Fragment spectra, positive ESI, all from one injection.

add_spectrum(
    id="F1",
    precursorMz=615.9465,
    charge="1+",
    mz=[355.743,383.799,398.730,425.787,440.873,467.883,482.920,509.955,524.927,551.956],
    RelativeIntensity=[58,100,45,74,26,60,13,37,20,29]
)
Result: Reads as inorganic or metal-containing ion. Estimated probability 0.65. Retention 35.5 min.

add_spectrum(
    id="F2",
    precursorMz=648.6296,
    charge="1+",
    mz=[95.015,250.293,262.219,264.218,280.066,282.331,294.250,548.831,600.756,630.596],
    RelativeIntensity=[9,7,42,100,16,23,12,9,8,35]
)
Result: Tentative composition C42H82NO3+. A better scan would help confirm this. Retention 35.5 min.

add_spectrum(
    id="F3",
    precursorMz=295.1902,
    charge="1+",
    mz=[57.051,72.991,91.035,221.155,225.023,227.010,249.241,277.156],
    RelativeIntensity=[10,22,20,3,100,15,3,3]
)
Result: Reads as siloxane background ion. A better scan would help confirm this. Estimated probability 0.93. Retention 35.5 min.

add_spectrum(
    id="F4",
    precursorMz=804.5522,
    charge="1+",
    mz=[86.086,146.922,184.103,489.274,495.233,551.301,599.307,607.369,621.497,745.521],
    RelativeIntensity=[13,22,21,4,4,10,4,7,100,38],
    ion=["","","","C26H43NaO5P+","","","","","",""]
)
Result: Likely formula C44H80NO8P ([M+Na]+, ion C44H80NNaO8P+). Class: Glycerophospholipids. A better scan would help confirm this. Estimated probability 0.88. Retention 35.5 min.

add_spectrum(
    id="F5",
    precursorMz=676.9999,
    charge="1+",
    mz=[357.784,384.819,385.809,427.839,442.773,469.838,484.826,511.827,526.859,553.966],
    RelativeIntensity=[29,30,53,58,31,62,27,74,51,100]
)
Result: Reads as inorganic or metal-containing ion. Estimated probability 0.65. Retention 35.5 min.

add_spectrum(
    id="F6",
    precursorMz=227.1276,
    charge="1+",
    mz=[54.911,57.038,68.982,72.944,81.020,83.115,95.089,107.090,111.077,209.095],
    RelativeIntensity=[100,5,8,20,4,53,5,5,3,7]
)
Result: Ion formula C12H19O4+; adduct and structure open. A better scan would help confirm this. Much of the strong signal is not assigned to this ion. Retention 35.5 min.

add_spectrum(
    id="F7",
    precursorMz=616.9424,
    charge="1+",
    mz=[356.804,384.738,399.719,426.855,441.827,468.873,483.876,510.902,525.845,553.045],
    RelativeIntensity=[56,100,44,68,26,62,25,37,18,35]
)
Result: Reads as inorganic or metal-containing ion. Estimated probability 0.65. Retention 35.5 min.

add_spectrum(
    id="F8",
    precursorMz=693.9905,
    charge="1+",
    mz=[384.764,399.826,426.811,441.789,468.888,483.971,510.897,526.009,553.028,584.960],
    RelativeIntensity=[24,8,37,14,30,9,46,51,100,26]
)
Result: Reads as inorganic or metal-containing ion. Estimated probability 0.65. Retention 35.5 min.

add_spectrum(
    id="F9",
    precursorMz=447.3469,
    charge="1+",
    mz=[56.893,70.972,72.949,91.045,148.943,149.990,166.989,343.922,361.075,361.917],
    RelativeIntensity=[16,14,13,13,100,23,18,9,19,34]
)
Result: Tentative composition C28H47O4+. Much of the strong signal is not assigned to this ion. Retention 35.5 min.

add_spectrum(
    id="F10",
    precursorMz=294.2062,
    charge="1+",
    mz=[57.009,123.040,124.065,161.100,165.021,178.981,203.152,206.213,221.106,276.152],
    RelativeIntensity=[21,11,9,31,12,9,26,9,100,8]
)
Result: Tentative composition C17H28NO3+. Retention 35.5 min.

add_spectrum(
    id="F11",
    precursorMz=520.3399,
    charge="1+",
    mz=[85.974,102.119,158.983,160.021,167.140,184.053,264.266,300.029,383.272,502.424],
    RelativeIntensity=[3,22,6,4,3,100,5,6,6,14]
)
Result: Ion formula C26H51NO7P+; adduct and structure open. A better scan would help confirm this. Retention 35.5 min.

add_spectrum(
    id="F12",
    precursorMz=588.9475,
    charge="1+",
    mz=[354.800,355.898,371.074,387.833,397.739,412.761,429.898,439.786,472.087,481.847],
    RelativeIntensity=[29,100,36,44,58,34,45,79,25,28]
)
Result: Reads as inorganic or metal-containing ion. Estimated probability 0.65. Retention 35.5 min.

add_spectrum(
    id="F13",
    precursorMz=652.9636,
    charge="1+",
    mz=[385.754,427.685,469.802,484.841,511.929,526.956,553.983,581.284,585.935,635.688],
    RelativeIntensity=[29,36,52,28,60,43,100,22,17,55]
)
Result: Reads as inorganic or metal-containing ion. Estimated probability 0.65. Retention 35.5 min.

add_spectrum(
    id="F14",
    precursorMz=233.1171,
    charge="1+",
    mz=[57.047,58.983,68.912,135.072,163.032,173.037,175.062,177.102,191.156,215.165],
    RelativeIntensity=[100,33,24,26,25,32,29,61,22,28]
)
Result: Formula: undetermined. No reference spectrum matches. Retention 35.5 min.

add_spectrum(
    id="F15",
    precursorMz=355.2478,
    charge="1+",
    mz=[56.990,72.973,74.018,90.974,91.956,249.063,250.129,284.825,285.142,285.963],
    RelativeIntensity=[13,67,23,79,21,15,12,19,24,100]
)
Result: Reads as siloxane background ion. A better scan would help confirm this. Estimated probability 0.93. Retention 35.5 min.

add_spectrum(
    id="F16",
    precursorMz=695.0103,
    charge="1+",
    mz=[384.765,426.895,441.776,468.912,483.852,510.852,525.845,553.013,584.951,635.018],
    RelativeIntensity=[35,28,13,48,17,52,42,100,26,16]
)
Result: Reads as inorganic or metal-containing ion. Estimated probability 0.65. Retention 35.5 min.

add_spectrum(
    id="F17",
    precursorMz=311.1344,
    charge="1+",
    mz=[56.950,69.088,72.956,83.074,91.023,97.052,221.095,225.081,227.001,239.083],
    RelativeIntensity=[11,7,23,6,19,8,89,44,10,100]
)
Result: Reads as siloxane background ion. A better scan would help confirm this. Estimated probability 0.93. Retention 35.5 min.

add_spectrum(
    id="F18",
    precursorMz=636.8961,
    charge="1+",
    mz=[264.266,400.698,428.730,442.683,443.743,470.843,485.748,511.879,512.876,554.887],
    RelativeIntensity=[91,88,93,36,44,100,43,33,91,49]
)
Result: Reads as inorganic or metal-containing ion. Estimated probability 0.65. Retention 35.5 min.

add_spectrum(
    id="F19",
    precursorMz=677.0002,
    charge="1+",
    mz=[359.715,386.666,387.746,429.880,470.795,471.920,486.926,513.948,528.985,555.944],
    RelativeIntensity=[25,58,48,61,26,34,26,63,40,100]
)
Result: Reads as inorganic or metal-containing ion. Estimated probability 0.65. Retention 35.5 min.

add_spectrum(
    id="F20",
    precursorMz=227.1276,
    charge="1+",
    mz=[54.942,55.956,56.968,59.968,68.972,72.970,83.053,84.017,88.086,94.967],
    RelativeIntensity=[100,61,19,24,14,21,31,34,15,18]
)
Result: Ion formula C12H19O4+; adduct and structure open. A better scan would help confirm this. Much of the strong signal is not assigned to this ion. Retention 35.5 min.

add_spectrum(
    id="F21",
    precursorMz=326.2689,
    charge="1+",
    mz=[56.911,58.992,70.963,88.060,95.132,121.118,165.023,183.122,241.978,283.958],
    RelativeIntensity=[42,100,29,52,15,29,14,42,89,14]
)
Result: Tentative composition C19H36NO3+. Much of the strong signal is not assigned to this ion. Retention 35.5 min.

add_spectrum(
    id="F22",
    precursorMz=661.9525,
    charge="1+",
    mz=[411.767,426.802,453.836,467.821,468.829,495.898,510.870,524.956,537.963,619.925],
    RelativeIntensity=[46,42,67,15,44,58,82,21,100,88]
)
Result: Reads as inorganic or metal-containing ion. Estimated probability 0.65. Retention 35.5 min.

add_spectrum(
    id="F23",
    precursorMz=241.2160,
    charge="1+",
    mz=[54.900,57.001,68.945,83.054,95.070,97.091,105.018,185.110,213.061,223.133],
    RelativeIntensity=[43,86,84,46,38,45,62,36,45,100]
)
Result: Formula: undetermined. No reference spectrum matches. Retention 35.5 min.

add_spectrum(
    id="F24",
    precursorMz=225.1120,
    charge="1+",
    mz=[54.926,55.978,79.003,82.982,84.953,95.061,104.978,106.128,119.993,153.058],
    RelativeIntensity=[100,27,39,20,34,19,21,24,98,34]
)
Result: Ion formula C12H17O4+; adduct and structure open. A better scan would help confirm this. Much of the strong signal is not assigned to this ion. Retention 35.5 min.

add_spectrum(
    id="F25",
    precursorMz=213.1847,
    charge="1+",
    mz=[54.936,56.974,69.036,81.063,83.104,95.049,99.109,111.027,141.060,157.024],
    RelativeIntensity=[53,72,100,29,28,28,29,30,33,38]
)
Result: Tentative composition C13H25O2+. Much of the strong signal is not assigned to this ion. Retention 35.5 min.

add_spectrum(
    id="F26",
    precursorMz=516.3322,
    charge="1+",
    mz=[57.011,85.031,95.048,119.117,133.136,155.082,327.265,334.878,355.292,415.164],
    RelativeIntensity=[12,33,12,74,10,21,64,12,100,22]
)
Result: Formula: undetermined. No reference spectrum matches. Retention 35.5 min.

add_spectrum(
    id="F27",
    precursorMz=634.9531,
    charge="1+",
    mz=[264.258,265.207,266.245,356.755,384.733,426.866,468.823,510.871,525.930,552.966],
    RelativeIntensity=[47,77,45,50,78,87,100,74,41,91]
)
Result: Reads as inorganic or metal-containing ion. Estimated probability 0.65. Retention 35.5 min.

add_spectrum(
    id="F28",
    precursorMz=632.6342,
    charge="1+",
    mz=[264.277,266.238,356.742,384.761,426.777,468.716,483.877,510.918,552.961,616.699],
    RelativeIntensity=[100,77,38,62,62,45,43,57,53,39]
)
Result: Reads as inorganic or metal-containing ion. Estimated probability 0.65. Retention 35.5 min.

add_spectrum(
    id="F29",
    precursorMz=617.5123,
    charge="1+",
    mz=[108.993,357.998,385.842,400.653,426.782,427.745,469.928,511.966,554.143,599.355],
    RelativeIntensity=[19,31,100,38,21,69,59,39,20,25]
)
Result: Formula: undetermined. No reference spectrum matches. Retention 35.5 min.

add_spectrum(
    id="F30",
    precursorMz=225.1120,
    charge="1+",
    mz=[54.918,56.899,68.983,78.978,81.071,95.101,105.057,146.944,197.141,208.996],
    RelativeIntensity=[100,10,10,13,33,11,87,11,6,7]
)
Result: Ion formula C12H17O4+; adduct and structure open. A better scan would help confirm this. Retention 35.5 min.

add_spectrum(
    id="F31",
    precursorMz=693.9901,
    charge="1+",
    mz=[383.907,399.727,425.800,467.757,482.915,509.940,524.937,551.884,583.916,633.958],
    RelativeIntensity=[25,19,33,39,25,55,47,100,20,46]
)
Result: Reads as inorganic or metal-containing ion. Estimated probability 0.65. Retention 35.5 min.

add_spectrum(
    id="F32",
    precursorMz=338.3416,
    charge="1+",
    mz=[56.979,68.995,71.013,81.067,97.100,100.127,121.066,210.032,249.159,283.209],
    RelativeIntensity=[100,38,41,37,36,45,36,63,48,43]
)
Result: Formula: undetermined. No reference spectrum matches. Retention 35.5 min.

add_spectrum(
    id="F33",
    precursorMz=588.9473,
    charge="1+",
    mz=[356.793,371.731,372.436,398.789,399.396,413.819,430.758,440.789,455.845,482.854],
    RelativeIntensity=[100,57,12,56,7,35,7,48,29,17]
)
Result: Reads as inorganic or metal-containing ion. Estimated probability 0.65. Retention 35.5 min.

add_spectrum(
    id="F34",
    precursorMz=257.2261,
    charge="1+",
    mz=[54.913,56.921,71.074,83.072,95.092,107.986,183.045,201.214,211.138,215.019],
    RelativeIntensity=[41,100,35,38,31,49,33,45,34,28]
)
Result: Formula: undetermined. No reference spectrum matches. Retention 35.5 min.

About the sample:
Organism: Homo sapiens
Acquired on: Orbitrap Eclipse
Method: MS/MS in quadrupole linear ion trap
Material: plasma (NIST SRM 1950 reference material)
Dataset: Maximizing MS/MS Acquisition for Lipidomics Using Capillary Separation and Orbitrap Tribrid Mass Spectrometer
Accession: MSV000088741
